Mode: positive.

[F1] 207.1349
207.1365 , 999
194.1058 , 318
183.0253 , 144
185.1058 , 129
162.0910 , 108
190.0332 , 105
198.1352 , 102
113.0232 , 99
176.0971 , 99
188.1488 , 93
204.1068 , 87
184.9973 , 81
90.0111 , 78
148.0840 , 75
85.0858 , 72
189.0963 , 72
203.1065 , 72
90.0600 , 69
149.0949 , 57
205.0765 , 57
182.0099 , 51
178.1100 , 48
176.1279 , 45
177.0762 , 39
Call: Best ion formula, uncertain: C11H20NaO2+. This ion alone may not settle the call. Retention 3.1 min.

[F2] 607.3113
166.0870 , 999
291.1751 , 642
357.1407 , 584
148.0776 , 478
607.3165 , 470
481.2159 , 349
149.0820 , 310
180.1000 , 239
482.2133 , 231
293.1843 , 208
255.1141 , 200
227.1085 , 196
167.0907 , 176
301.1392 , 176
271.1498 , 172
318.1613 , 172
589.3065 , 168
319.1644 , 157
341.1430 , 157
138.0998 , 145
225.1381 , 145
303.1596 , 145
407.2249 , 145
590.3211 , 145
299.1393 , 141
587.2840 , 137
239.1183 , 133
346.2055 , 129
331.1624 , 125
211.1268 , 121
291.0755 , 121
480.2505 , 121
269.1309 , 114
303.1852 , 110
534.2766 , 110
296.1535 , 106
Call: Best ion formula, uncertain: C33H43N4O7+. A better scan would help confirm this. Retention 3.1 min.
Peak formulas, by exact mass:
- 149.0820 = C7H9N4+
- 166.0870 = C9H12NO2+
- 225.1381 = C15H17N2+
- 239.1183 = C15H15N2O+
- 255.1141 = C15H15N2O2+
- 269.1309 = C21H17+
- 271.1498 = C9H23N2O7+
- 291.0755 = C17H11N2O3+
- 291.1751 = C21H23O+
- 293.1843 = C16H25N2O3+
- 296.1535 = C18H20N2O2+•
- 299.1393 = C17H19N2O3+
- 301.1392 = C13H21N2O6+
- 303.1852 = C21H23N2+
- 319.1644 = C17H23N2O4+
- 341.1430 = C14H21N4O6+
- 346.2055 = C23H26N2O+•
- 357.1407 = C14H21N4O7+
- 407.2249 = C29H29NO+•
- 482.2133 = C25H30N4O6+•
- 607.3165 = C33H43N4O7+ precursor

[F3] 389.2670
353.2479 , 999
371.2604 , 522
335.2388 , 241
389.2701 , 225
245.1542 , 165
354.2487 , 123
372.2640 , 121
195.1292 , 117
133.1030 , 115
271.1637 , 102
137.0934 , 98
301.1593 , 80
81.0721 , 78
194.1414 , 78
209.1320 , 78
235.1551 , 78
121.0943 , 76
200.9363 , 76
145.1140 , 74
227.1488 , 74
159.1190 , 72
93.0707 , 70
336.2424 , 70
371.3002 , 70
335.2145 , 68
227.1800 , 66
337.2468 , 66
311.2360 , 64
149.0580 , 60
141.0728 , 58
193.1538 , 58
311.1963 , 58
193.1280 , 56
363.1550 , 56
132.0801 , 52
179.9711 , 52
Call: C24H37O4+; most likely C24H36O4 as [M+H]+. No structure assigned. Retention 3.2 min.
Ranked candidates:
- 3,12-Diketocholanic acid, CC(CCC(=O)O)C1CCC2C3CCC4CC(=O)CCC4(C)C3CC(=O)C12C as [M+H]+, p=0.12
- 7-Ketodeoxycholic acid, CC(CCC(=O)O)C1CCC2C3C(=O)CC4CC(O)CCC4(C)C3CC(O)C12C as [M+H-H2O]+, p=0.04
- none of these, p=0.84
Peak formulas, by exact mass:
- 93.0707 = C7H9+
- 209.1320 = C16H17+
- 227.1800 = C17H23+
- 245.1542 = C16H21O2+
- 311.2360 = C22H31O+ (C2H6O3 lost)
- 335.2388 = C24H31O+ (3 H2O lost)
- 353.2479 = C24H33O2+ (2 H2O lost)
- 389.2701 = C24H37O4+ precursor

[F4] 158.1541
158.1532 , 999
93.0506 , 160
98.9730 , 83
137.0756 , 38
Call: Best ion formula, uncertain: C9H20NO+. Retention 3.4 min.

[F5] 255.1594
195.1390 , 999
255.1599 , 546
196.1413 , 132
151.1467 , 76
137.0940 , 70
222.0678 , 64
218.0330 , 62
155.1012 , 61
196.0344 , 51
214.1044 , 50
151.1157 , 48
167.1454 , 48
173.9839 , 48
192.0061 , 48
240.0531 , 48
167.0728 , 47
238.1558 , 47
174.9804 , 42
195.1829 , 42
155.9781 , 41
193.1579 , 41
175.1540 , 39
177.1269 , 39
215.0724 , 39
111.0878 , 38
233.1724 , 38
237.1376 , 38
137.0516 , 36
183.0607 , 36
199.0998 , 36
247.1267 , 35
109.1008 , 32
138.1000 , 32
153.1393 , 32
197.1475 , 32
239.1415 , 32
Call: Best ion formula, uncertain: C14H23O4+. Retention 3.4 min.
Peak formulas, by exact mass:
- 193.1579 = C13H21O+ (CH2O3 lost)
- 195.1390 = C12H19O2+ (C2H4O2 lost)
- 255.1599 = C14H23O4+ precursor

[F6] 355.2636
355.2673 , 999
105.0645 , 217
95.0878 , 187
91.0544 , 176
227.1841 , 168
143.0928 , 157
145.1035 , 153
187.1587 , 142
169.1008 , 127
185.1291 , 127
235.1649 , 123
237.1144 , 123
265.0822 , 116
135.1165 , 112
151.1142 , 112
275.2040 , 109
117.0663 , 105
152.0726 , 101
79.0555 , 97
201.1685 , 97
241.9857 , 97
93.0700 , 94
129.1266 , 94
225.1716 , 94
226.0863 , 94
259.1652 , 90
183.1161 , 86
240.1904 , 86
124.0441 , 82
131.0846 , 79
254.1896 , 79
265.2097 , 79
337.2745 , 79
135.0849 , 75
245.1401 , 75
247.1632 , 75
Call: Fragments with one fitting formula: 169.1008 C13H13+, 135.1165 C10H15+, 93.0700 C7H9+, 91.0544 C7H7+. Often a marker: 91.0544 (benzyl or tropylium); isomers are possible. No confident formula. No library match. Retention 3.5 min.

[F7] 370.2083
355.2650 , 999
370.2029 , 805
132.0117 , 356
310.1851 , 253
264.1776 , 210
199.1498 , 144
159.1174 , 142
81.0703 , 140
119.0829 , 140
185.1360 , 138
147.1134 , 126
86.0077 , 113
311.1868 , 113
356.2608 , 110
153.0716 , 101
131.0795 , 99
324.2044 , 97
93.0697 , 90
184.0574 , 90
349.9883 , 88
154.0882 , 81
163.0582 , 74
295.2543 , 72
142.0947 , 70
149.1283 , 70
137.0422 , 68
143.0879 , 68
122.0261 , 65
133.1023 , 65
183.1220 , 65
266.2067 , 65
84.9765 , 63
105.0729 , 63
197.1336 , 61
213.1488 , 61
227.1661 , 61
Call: Neutral losses: C2H4O2 to 310.1851. Fragments with one fitting formula: 159.1174 C12H15+, 93.0697 C7H9+, 81.0703 C6H9+. No confident formula. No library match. Retention 3.5 min.

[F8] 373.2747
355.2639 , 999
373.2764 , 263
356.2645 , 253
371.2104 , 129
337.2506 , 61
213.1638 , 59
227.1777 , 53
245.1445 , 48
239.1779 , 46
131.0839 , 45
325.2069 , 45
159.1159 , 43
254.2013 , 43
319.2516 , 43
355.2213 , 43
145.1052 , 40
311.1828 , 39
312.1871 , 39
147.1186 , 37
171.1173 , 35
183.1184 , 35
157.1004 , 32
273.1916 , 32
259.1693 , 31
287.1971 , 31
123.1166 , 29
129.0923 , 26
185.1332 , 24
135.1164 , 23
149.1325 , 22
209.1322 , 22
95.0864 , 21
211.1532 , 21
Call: C24H37O3+; most likely C24H36O3 as [M+H]+. No structure assigned. Retention 3.5 min.
Ranked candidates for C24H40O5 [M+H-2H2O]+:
- cholic acid, CC(CCC(=O)O)C1CCC2C3C(O)CC4CC(O)CCC4(C)C3CC(O)C12C, p=0.11
- none of these, p=0.89
Peak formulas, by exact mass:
- 159.1159 = C12H15+
- 213.1638 = C16H21+
- 227.1777 = C17H23+
- 239.1779 = C18H23+
- 337.2506 = C24H33O+ (2 H2O lost)
- 355.2639 = C24H35O2+ (H2O lost)
- 373.2764 = C24H37O3+ precursor
